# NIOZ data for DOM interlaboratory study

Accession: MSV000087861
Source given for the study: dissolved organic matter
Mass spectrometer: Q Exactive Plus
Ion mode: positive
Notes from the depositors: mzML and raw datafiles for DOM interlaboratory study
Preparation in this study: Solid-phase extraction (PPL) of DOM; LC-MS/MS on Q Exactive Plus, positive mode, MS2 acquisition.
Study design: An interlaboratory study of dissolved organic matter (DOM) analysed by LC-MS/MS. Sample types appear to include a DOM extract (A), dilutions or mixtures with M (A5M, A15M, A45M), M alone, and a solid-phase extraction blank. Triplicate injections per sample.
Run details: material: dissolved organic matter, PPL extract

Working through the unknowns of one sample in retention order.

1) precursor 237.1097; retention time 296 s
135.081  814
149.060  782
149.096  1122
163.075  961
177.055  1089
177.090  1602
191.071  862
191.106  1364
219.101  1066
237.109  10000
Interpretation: Best ion formula, uncertain: C11H18NaO4+. The call may need more than this one scan.
Annotated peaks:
- 135.081 C9H11O+
- 149.060 C9H9O2+
- 149.096 C10H13O+
- 163.075 C10H11O2+
- 237.109 precursor

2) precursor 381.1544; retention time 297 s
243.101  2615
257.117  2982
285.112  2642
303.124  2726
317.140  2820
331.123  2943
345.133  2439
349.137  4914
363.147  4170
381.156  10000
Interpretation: C19H25O8+; most likely C19H24O8 as [M+H]+. No structure assigned.
Annotated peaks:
- 257.117 C16H17O3+
- 285.112 C17H17O4+
- 303.124 C17H19O5+
- 317.140 C18H21O5+
- 381.156 precursor

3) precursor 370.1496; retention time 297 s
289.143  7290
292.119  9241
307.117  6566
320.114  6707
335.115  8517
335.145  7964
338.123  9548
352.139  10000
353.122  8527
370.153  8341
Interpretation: The ion is C17H24NO8+.

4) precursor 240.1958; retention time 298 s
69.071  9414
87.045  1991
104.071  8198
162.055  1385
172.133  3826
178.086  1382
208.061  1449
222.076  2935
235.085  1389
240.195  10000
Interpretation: C14H26NO2+; most likely C14H25NO2 as [M+H]+. No structure assigned.
Annotated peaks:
- 69.071 C5H9+
- 87.045 C4H7O2+
- 104.071 C4H10NO2+
- 172.133 C9H18NO2+
- 240.195 precursor

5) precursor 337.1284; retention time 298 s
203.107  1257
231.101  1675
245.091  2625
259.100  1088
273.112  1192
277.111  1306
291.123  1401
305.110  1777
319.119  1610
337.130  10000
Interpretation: C17H21O7+; most likely C17H20O7 as [M+H]+. No structure assigned.
Annotated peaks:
- 203.107 C13H15O2+
- 273.112 C16H17O4+
- 291.123 C16H19O5+
- 319.119 C17H19O6+
- 337.130 precursor

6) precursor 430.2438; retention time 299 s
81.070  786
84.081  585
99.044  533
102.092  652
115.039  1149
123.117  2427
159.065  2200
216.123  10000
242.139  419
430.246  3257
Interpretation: Tentatively COC(=O)CCC(=O)OCCN1C(C)(C)CC(OC(=O)CCC(=O)OC)CC1(C)C or a related isomer (C21H35NO8, [M+H]+).
Candidates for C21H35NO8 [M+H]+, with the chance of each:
- COC(=O)CCC(=O)OCCN1C(C)(C)CC(OC(=O)CCC(=O)OC)CC1(C)C (27%)
- CC1(C)CC(OC(=O)CCCC(=O)O)CC(C)(C)N1CCOC(=O)CCCC(=O)O (in silico) (3%)
- not listed (70%)
Annotated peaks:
- 81.070 C6H9+
- 84.081 C5H10N+
- 99.044 C5H7O2+
- 102.092 C5H12NO+
- 115.039 C5H7O3+
- 123.117 C9H15+
- 159.065 C7H11O4+
- 216.123 C10H18NO4+
- 242.139 C12H20NO4+
- 430.246 precursor

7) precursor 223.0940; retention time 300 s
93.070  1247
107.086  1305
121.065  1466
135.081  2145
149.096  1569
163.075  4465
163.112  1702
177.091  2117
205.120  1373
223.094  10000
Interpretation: C10H16NaO4+; most likely C10H16O4 as [M+Na]+. No structure assigned.
Candidates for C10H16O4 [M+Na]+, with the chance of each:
- Camphoric acid, CC1(C(=O)O)CCC(C(=O)O)C1(C)C (10%)
- not listed (90%)
Annotated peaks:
- 93.070 C7H9+
- 107.086 C8H11+
- 121.065 C8H9O+
- 135.081 C9H11O+
- 149.096 C10H13O+
- 163.075 C10H11O2+
- 223.094 precursor

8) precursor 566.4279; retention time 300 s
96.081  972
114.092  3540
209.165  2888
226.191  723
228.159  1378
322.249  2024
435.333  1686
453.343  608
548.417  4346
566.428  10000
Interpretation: Tentatively O=C1CCCCCNC(=O)CCCCCNC(=O)CCCCCNC(=O)CCCCCNC(=O)CCCCCN1 (C30H55N5O5, [M+H]+).
Candidates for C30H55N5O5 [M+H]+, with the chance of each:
- O=C1CCCCCNC(=O)CCCCCNC(=O)CCCCCNC(=O)CCCCCNC(=O)CCCCCN1 (58%)
- not listed (42%)
Annotated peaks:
- 96.081 C6H10N+
- 114.092 C6H12NO+
- 209.165 C12H21N2O+
- 228.159 C12H22NO3+
- 322.249 C18H32N3O2+
- 435.333 C24H43N4O3+
- 548.417 C30H54N5O4+
- 566.428 precursor

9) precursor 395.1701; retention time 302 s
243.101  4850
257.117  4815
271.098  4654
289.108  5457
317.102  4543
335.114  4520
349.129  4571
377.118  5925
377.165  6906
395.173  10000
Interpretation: The ion is C20H27O8+.
Annotated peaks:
- 243.101 C15H15O3+
- 289.108 C16H17O5+
- 317.102 C17H17O6+
- 335.114 C17H19O7+
- 349.129 C18H21O7+
- 395.173 precursor

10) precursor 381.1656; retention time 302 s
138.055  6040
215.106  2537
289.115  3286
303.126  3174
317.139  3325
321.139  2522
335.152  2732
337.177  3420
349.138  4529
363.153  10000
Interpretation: Losses from the precursor: CO2 to 337.177. Fragments with one fitting formula: 138.055 C7H8NO2+.

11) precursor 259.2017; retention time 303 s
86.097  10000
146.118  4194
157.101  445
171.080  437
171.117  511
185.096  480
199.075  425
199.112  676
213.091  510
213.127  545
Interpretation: Candidate ion formulas, none certain: C13H27N2O3+, score 0.44. Fragments with one fitting formula: 146.118 C7H16NO2+, 86.097 C5H12N+.

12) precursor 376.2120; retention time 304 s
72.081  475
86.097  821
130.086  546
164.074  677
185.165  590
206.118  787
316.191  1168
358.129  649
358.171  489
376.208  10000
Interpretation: Candidate ion formulas, none certain: C21H30NO5+, score 0.26. Losses from the precursor: C2H4O2 to 316.191. Fragments with one fitting formula: 130.086 C6H12NO2+, 86.097 C5H12N+, 72.081 C4H10N+.

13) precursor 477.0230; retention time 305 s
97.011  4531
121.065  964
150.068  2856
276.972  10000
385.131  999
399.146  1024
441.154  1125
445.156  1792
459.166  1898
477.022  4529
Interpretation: Fragments with one fitting formula: 121.065 C8H9O+.

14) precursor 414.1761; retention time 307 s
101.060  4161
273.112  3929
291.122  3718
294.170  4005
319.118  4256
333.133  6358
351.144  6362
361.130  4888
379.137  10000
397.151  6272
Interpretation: Best ion formula, uncertain: C19H28NO9+.
Annotated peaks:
- 101.060 C5H9O2+
- 273.112 C16H17O4+
- 294.170 C16H24NO4+
- 319.118 C17H19O6+
- 351.144 C18H23O7+
- 361.130 C19H21O7+
- 397.151 C19H25O9+

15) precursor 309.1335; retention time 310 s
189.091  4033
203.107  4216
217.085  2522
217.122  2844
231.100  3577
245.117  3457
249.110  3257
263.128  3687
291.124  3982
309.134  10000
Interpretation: C16H21O6+; most likely C16H20O6 as [M+H]+. No structure assigned.
Annotated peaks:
- 189.091 C12H13O2+
- 203.107 C13H15O2+
- 245.117 C15H17O3+
- 263.128 C15H19O4+
- 291.124 C16H19O5+
- 309.134 precursor

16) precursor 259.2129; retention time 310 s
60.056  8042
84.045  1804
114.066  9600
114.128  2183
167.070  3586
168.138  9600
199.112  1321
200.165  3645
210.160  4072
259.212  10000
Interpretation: C12H27N4O2+; most likely C12H26N4O2 as [M+H]+. No structure assigned. Likely class: Carboxylic acids and derivatives.
Annotated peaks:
- 84.045 C4H6NO+
- 114.066 C4H8N3O+
- 114.128 C7H16N+
- 168.138 C10H18NO+
- 200.165 C11H22NO2+
- 210.160 C11H20N3O+
- 259.212 precursor

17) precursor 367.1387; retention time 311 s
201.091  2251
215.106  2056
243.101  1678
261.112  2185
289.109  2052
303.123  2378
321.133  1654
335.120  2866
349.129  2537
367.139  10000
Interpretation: C18H23O8+; most likely C18H22O8 as [M+H]+. No structure assigned.
Annotated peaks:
- 201.091 C13H13O2+
- 261.112 C15H17O4+
- 289.109 C16H17O5+
- 303.123 C17H19O5+
- 321.133 C17H21O6+
- 349.129 C18H21O7+
- 367.139 precursor

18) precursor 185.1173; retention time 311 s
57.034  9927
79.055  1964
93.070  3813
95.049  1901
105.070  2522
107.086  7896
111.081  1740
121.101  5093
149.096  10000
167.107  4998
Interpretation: C10H17O3+; most likely C10H16O3 as [M+H]+. No structure assigned.
Annotated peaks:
- 57.034 C3H5O+
- 79.055 C6H7+
- 93.070 C7H9+
- 95.049 C6H7O+
- 105.070 C8H9+
- 107.086 C8H11+
- 111.081 C7H11O+
- 121.101 C9H13+
- 149.096 C10H13O+
- 167.107 C10H15O2+

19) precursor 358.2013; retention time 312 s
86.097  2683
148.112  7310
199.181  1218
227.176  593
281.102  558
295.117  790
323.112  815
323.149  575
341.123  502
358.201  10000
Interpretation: The ion is C21H28NO4+. A better scan would help confirm this.
Annotated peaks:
- 86.097 C5H12N+
- 148.112 C10H14N+
- 358.201 precursor

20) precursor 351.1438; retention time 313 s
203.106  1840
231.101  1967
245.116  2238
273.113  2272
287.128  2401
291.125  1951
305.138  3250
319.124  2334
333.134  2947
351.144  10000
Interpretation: C18H23O7+; most likely C18H22O7 as [M+H]+. No structure assigned.
Annotated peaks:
- 203.106 C13H15O2+
- 273.113 C16H17O4+
- 287.128 C17H19O4+
- 333.134 C18H21O6+
- 351.144 precursor

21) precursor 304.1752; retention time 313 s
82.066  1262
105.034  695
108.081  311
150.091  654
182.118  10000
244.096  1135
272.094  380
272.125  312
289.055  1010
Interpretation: Candidate ion formulas, none certain: C14H26NO6+, score 0.70. Under C14H26NO6+: fragments: 182.118 C10H16NO2+, 150.091 C9H12NO+, 105.034 C7H5O+, 82.066 C5H8N+.

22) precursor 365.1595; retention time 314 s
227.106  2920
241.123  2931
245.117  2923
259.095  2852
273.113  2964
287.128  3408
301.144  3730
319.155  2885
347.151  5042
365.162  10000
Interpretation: C19H25O7+; most likely C19H24O7 as [M+H]+. No structure assigned.
Annotated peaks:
- 241.123 C16H17O2+
- 273.113 C16H17O4+
- 287.128 C17H19O4+
- 301.144 C18H21O4+
- 319.155 C18H23O5+
- 365.162 precursor

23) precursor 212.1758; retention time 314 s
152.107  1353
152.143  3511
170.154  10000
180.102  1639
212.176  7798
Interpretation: C11H22N3O+; most likely C11H21N3O as [M+H]+. No structure assigned.
Annotated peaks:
- 152.107 C9H14NO+
- 152.143 C10H18N+
- 170.154 C10H20NO+
- 212.176 precursor

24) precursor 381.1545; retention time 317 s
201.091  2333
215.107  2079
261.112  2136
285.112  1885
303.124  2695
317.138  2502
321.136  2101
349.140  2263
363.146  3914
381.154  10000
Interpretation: C19H25O8+; most likely C19H24O8 as [M+H]+. No structure assigned.
Annotated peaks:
- 201.091 C13H13O2+
- 215.107 C14H15O2+
- 285.112 C17H17O4+
- 303.124 C17H19O5+
- 317.138 C18H21O5+
- 363.146 C19H23O7+
- 381.154 precursor

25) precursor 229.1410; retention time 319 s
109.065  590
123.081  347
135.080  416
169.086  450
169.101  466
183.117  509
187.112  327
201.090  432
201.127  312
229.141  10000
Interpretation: Unassigned.

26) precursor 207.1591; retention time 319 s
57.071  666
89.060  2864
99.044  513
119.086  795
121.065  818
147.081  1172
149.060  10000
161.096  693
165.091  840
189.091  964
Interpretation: Best ion formula, uncertain: C10H23O4+. The call may need more than this one scan. Much of the strong signal is not assigned to this ion.

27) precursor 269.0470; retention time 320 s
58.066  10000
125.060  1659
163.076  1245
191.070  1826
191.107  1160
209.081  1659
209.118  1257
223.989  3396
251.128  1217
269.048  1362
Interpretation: Losses from the precursor: C2H7N to 223.989. Fragments with one fitting formula: 125.060 C7H9O2+.

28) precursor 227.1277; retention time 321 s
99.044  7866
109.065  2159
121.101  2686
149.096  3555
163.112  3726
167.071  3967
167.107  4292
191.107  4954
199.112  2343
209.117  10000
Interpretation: C12H19O4+; most likely C12H18O4 as [M+H]+. No structure assigned.
Annotated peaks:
- 99.044 C5H7O2+
- 109.065 C7H9O+
- 121.101 C9H13+
- 149.096 C10H13O+
- 163.112 C11H15O+
- 167.071 C9H11O3+
- 167.107 C10H15O2+
- 191.107 C12H15O2+
- 209.117 C12H17O3+

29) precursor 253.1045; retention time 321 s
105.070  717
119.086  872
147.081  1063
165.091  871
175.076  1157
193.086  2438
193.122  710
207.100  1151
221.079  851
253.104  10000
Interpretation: Best ion formula, uncertain: C11H18NaO5+.
Annotated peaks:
- 105.070 C8H9+
- 119.086 C9H11+
- 147.081 C10H11O+
- 165.091 C10H13O2+
- 175.076 C11H11O2+
- 193.086 C11H13O3+
- 207.100 C10H16NaO3+
- 221.079 C10H14NaO4+
- 253.104 precursor

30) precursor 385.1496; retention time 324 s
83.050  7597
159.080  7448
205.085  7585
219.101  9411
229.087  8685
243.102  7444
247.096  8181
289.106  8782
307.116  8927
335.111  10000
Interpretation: Best ion formula, uncertain: C18H25O9+.
Annotated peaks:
- 83.050 C5H7O+
- 159.080 C11H11O+
- 219.101 C13H15O3+
- 243.102 C15H15O3+
- 247.096 C14H15O4+

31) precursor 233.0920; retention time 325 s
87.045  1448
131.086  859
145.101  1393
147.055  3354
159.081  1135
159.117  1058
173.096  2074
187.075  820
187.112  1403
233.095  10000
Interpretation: Candidate ion formulas, none certain: C12H13N2O3+, score 0.95. If right, neutral C12H12N2O3, [M+H]+. Under C12H13N2O3+: peaks explained: 159.081 C11H11O+, 147.055 C8H7N2O+, 145.101 C11H13+, 131.086 C10H11+, 87.045 C4H7O2+.

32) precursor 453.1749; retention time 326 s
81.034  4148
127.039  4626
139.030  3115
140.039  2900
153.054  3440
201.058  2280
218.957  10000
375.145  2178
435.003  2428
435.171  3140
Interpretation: Fragments with one fitting formula: 127.039 C6H7O3+, 81.034 C5H5O+.

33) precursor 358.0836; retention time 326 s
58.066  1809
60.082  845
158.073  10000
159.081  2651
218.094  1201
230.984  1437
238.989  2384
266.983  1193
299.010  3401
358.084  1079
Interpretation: Reads as calcium adduct ion (CaC10H24NO8S+).

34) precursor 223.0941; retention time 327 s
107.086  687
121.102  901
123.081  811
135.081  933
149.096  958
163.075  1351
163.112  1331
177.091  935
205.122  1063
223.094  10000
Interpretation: C10H16NaO4+; most likely C10H16O4 as [M+Na]+. No structure assigned.
Candidates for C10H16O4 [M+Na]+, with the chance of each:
- Camphoric acid, CC1(C(=O)O)CCC(C(=O)O)C1(C)C (10%)
- not listed (90%)
Annotated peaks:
- 107.086 C8H11+
- 121.102 C9H13+
- 123.081 C8H11O+
- 135.081 C9H11O+
- 149.096 C10H13O+
- 163.075 C10H11O2+
- 223.094 precursor
